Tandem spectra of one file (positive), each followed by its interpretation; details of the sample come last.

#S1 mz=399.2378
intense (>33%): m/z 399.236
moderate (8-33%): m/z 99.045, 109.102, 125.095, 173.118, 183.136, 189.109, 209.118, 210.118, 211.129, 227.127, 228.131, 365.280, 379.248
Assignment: Tentative composition C21H35O7+. A better scan would help confirm this. It comes off at 4.9 min.

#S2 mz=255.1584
intense (>33%): m/z 195.137 [C12H19O2+ (loss of C2H4O2)], 255.159 [C14H23O4+ (precursor)]
moderate (8-33%): m/z 149.133 [C11H17+ (loss of C3H6O4)], 151.149 [C11H19+ (loss of C3H4O4)], 153.094, 193.159 [C13H21O+ (loss of CH2O3)], 196.142
faint (<8%): m/z 107.086 [C8H11+ (loss of C6H12O4)], 109.101 [C8H13+ (loss of C6H10O4)], 111.078, 135.082, 137.096 [C9H13O+ (loss of C5H10O3)], 163.078, 167.143 [C11H19O+ (loss of C3H4O3)]
Assignment: Ion C14H23O4+, likely [M+H]+ of C14H22O4; structure open. Estimated probability 0.83. It comes off at 4.6 min.

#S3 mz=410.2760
intense (>33%): m/z 157.122 [C9H17O2+], 393.249 [C19H37O8+ (loss of NH3)], 410.272 [C19H40NO8+ (precursor)]
moderate (8-33%): m/z 99.081 [C6H11O+], 103.039 [C4H7O3+], 115.074 [C6H11O2+], 151.111 [C10H15O+], 175.131 [C9H19O3+], 215.161, 237.133 [C10H21O6+ (loss of C9H19NO2)], 257.046, 277.164 [C13H25O6+ (loss of C6H15NO2)], 375.219, 408.237
Assignment: Ion C19H40NO8+, likely [M+NH4]+ of C19H36O8; structure open. A better scan would help confirm this. Estimated probability 0.89. It comes off at 4.5 min.

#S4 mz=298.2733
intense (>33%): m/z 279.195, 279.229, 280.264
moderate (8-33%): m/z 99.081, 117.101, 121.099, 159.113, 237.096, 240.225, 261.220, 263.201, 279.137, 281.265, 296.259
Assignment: The ion is C18H36NO2+. Much of the strong signal is not assigned to this ion. It comes off at 5.1 min.

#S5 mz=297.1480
intense (>33%): m/z 107.049 [C7H7O+ (loss of C12H14O2)]
moderate (8-33%): m/z 133.065 [C9H9O+ (loss of C10H12O2)], 238.218
faint (<8%): m/z 108.054, 191.103, 193.123, 261.181, 277.181, 278.180, 279.188, 279.228, 281.193, 295.155, 295.188
Assignment: Ion C19H21O3+, likely [M+H]+ of C19H20O3; structure open. A better scan would help confirm this. Estimated probability 0.77. It comes off at 4.6 min.
Structure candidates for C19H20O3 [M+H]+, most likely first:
  0.13 Platyphyllenone, O=C(C=CCCc1ccc(O)cc1)CCc1ccc(O)cc1
  0.87 not listed

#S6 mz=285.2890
intense (>33%): m/z 240.232 [C15H30NO+ (loss of C2H7N)], 285.290 [C17H37N2O+ (precursor)]
moderate (8-33%): m/z 241.234
faint (<8%): m/z 113.101, 183.173, 249.146, 249.184, 267.159, 267.198
Assignment: Ion C17H37N2O+, likely [M+H]+ of C17H36N2O; structure open. A better scan would help confirm this. Estimated probability 0.89. It comes off at 4.9 min.

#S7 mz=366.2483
intense (>33%): m/z 157.122 [C9H17O2+], 349.222 [C17H33O7+ (loss of NH3)]
moderate (8-33%): m/z 99.043 [C5H7O2+], 99.080 [C6H11O+], 115.073, 117.087, 158.125, 215.163 [C12H23O3+ (loss of C5H13NO4)], 350.227, 366.249 [C17H36NO7+ (precursor)]
faint (<8%): m/z 175.106, 319.146, 364.171, 364.219
Assignment: Ion C17H36NO7+, likely [M+NH4]+ of C17H32O7; structure open. A better scan would help confirm this. Estimated probability 0.90. It comes off at 4.5 min.

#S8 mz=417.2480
intense (>33%): m/z 227.128 [C12H19O4+ (loss of C9H18O4)], 229.142 [C12H21O4+ (loss of C9H16O4)], 245.138 [C12H21O5+ (loss of C9H16O3)], 399.239 [C21H35O7+ (loss of H2O)]
moderate (8-33%): m/z 109.101 [C8H13+], 125.095 [C8H13O+], 189.109, 228.133, 400.240, 401.243
faint (<8%): m/z 97.101 [C7H13+], 167.073, 171.101 [C9H15O3+], 415.269
Assignment: Tentative composition C21H37O8+. This ion alone may not settle the call. Estimated probability 0.74. It comes off at 4.9 min.

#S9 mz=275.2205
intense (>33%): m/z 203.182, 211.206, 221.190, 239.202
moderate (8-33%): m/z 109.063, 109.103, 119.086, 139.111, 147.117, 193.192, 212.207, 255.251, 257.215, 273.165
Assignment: Tentative composition C15H31O4+. Much of the strong signal is not assigned to this ion. It comes off at 5.1 min.

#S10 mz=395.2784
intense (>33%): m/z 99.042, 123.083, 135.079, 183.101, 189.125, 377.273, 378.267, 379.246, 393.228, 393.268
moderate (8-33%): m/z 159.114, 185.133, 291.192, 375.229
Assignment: Formula: undetermined. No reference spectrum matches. It comes off at 4.7 min.

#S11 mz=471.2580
intense (>33%): m/z 227.127 [C12H19O4+], 245.139 [C12H21O5+], 453.248 [C24H37O8+ (loss of H2O)]
moderate (8-33%): m/z 95.084, 97.101 [C7H13+], 137.131, 163.111 [C11H15O+], 171.099, 181.121 [C11H17O2+], 189.111 [C9H17O4+], 228.128, 283.153 [C15H23O5+ (loss of C9H16O4)], 435.277, 454.251
Assignment: Tentative composition C24H39O9+. Estimated probability 0.61. It comes off at 5.0 min.

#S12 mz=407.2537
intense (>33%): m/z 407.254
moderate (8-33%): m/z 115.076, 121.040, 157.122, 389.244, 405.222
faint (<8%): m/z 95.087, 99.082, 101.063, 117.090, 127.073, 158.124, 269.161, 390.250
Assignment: Neutral losses: H2O to 389.244. By mass alone: 115.076 C6H11O2+. Formula: undetermined. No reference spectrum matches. It comes off at 5.1 min.

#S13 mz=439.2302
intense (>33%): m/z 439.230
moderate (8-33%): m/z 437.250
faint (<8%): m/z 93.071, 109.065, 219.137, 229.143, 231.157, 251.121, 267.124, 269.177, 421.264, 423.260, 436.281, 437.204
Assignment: Tentative composition C21H36NaO8+. This ion alone may not settle the call. It comes off at 4.8 min.

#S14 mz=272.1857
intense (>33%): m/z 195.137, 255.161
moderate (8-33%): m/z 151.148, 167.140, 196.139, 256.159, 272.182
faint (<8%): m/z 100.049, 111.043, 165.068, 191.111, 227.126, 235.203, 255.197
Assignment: Tentative composition C14H26NO4+. It comes off at 4.6 min.

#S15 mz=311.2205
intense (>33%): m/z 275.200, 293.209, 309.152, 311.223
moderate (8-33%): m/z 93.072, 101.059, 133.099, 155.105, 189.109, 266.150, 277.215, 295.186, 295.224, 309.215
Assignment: Ion C18H31O4+, likely [M+H]+ of C18H30O4; structure open. It comes off at 5.1 min.

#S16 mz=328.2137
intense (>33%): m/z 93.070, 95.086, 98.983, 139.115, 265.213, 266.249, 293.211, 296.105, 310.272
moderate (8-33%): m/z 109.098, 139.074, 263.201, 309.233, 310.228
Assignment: Tentative composition C17H30NO5+. A better scan would help confirm this. Much of the strong signal is not assigned to this ion. It comes off at 5.1 min.

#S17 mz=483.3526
intense (>33%): m/z 117.091 [C6H13O2+], 175.133 [C9H19O3+], 233.174 [C12H25O4+], 483.353 [C24H51O9+ (precursor)]
moderate (8-33%): m/z 137.059 [C8H9O2+], 291.220, 481.283
faint (<8%): m/z 118.092, 135.100, 234.180, 251.184 [C12H27O5+], 309.230, 349.262, 481.250
Assignment: [M+H]+ of C24H50O9; probably PPG (8), CC(O)COC(C)COC(C)COC(C)COC(C)COC(C)COC(C)COC(C)CO or a near isomer. Class: Organooxygen compounds. Estimated probability 0.89. It comes off at 4.6 min.
Structure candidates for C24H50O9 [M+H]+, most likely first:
  0.46 PPG (8), CC(O)COC(C)COC(C)COC(C)COC(C)COC(C)COC(C)COC(C)CO
  0.06 CC(O)COC(C)COC(C)COC(C)COCC(C)OCC(C)OCC(C)OCC(C)O
  0.06 OCCCOCCCOCCCOCCCOCCCOCCCOCCCOCCCO
  0.42 not listed

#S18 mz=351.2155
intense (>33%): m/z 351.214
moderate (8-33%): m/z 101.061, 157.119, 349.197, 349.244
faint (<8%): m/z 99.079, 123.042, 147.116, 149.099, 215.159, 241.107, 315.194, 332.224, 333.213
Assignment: The ion is C18H32NaO5+. This ion alone may not settle the call. It comes off at 4.7 min.

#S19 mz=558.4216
intense (>33%): m/z 541.395 [C27H57O10+ (loss of NH3)], 558.421 [C27H60NO10+ (precursor)]
moderate (8-33%): m/z 117.091 [C6H13O2+], 131.070 [C6H11O3+], 175.133 [C9H19O3+], 233.175 [C12H25O4+], 542.398
faint (<8%): m/z 115.074 [C6H11O2+], 189.111 [C9H17O4+], 291.218 [C15H31O5+], 349.257, 367.268 [C18H39O7+ (loss of C9H21NO3)], 401.218, 543.399
Assignment: [M+NH4]+ of C27H56O10; a weak lead is PPG (9), CC(O)COC(C)COC(C)COC(C)COC(C)COC(C)COC(C)COC(C)COC(C)CO or something close to it. Estimated probability 0.56. It comes off at 4.9 min.
Structure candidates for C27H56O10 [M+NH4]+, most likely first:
  0.47 PPG (9), CC(O)COC(C)COC(C)COC(C)COC(C)COC(C)COC(C)COC(C)COC(C)CO
  0.53 not listed

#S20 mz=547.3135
intense (>33%): m/z 227.126 [C12H19O4+], 245.138 [C12H21O5+], 341.196 [C18H29O6+], 355.211 [C19H31O6+ (loss of C8H16O5)], 359.209, 369.227 [C20H33O6+ (loss of C7H14O5)], 373.223 [C19H33O7+ (loss of C8H14O4)], 387.200 [C19H31O8+ (loss of C8H16O3)], 387.237 [C20H35O7+ (loss of C7H12O4)], 511.287 [C27H43O9+ (loss of 2 H2O)], 529.301 [C27H45O10+ (loss of H2O)], 530.302, 545.350, 547.315 [C27H47O11+ (precursor)]
Assignment: Tentative composition C27H47O11+. Estimated probability 0.59. It comes off at 5.0 min.

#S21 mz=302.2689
intense (>33%): m/z 266.246 [C17H32NO+ (loss of 2 H2O)]
moderate (8-33%): m/z 236.239, 264.234, 267.249, 284.256 [C17H34NO2+ (loss of H2O)], 302.267 [C17H36NO3+ (precursor)]
faint (<8%): m/z 137.060, 183.180, 200.197, 246.216, 247.229, 248.234, 283.187, 285.208
Assignment: Tentative composition C17H36NO3+. A better scan would help confirm this. Estimated probability 0.78. It comes off at 4.8 min.

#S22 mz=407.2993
intense (>33%): m/z 99.080 [C6H11O+], 157.122 [C9H17O2+], 407.299 [C21H43O7+ (precursor)]
moderate (8-33%): m/z 101.099, 115.075 [C6H11O2+], 117.090 [C6H13O2+], 175.132 [C9H19O3+], 215.164 [C12H23O3+ (loss of C9H20O4)]
faint (<8%): m/z 95.088, 121.039, 159.141, 233.173 [C12H25O4+ (loss of C9H18O3)], 389.239, 405.264
Assignment: Ion C21H43O7+, likely [M+H]+ of C21H42O7; structure open. Class: Organooxygen compounds. Estimated probability 0.88. It comes off at 5.1 min.
Structure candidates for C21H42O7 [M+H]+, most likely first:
  0.45 C=CCOCC(C)OCC(C)OCC(C)OCC(C)OCC(C)OCC(C)O
  0.55 not listed

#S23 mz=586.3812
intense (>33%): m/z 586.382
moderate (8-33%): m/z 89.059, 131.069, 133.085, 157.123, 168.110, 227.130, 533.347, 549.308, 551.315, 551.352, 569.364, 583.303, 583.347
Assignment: By mass alone: 157.123 C9H17O2+, 89.059 C4H9O2+. Formula: undetermined. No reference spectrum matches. It comes off at 4.7 min.

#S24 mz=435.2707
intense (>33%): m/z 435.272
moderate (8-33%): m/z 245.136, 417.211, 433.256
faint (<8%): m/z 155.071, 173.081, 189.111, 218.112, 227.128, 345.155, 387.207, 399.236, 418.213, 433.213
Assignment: Tentative composition C23H40NaO6+. This ion alone may not settle the call. It comes off at 4.7 min.

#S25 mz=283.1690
intense (>33%): m/z 107.049 [C7H7O+ (loss of C12H16O)], 283.169 [C19H23O2+ (precursor)]
moderate (8-33%): m/z 189.128 [C13H17O+ (loss of C6H6O)]
faint (<8%): m/z 97.066, 107.100, 109.064, 133.066, 147.081 [C10H11O+ (loss of C9H12O)], 157.066, 190.126, 218.157, 247.129, 265.147, 265.177
Assignment: The ion is C19H23O2+. A better scan would help confirm this. Estimated probability 0.90. It comes off at 4.5 min.

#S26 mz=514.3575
intense (>33%): m/z 131.070 [C6H11O3+], 497.333 [C24H49O10+ (loss of NH3)], 514.359 [C24H52NO10+ (precursor)]
moderate (8-33%): m/z 117.093, 132.074, 175.132 [C9H19O3+], 189.112 [C9H17O4+], 247.153 [C12H23O5+], 305.196, 498.337, 511.253, 512.255
faint (<8%): m/z 248.157, 307.192
Assignment: Tentative composition C24H52NO10+. Estimated probability 0.51. It comes off at 4.6 min.

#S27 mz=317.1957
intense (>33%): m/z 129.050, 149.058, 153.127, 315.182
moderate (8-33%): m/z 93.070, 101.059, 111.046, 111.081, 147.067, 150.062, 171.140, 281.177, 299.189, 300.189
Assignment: By mass alone: 93.070 C7H9+. Formula: undetermined. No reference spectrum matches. It comes off at 4.8 min.

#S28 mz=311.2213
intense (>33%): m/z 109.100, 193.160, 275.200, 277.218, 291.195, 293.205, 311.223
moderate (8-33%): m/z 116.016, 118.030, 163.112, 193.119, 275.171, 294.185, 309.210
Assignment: Ion C18H31O4+, likely [M+H]+ of C18H30O4; structure open. Much of the strong signal is not assigned to this ion. It comes off at 4.7 min.

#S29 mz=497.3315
intense (>33%): m/z 117.091 [C6H13O2+], 131.070 [C6H11O3+], 483.353
moderate (8-33%): m/z 103.074, 175.132 [C9H19O3+], 189.112 [C9H17O4+], 233.176 [C12H25O4+], 247.155 [C12H23O5+], 291.217 [C15H31O5+], 495.300, 497.335 [C24H49O10+ (precursor)]
faint (<8%): m/z 251.184 [C12H27O5+], 309.228 [C15H33O6+ (loss of C9H16O4)], 495.245
Assignment: Ion C24H49O10+, likely [M+H]+ of C24H48O10; structure open. Estimated probability 0.88. It comes off at 4.6 min.
Structure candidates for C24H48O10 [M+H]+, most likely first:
  0.23 CC(O)COC(C)COC(C)COC(C)COC(C)COC(C)COC(C)COCCC(=O)O
  0.09 CC(O)COC(C)COC(C)COC(C)COC(C)COC(C)COC(C)COC(C)C(=O)O (in silico)
  0.05 CC(O)COC(C)COC(C)COC(C)C(=O)OC(C)COC(C)COC(C)COC(C)CO
  0.63 not listed

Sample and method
Organism listed for the study: Homo sapiens
Instrument: maXis
Preparation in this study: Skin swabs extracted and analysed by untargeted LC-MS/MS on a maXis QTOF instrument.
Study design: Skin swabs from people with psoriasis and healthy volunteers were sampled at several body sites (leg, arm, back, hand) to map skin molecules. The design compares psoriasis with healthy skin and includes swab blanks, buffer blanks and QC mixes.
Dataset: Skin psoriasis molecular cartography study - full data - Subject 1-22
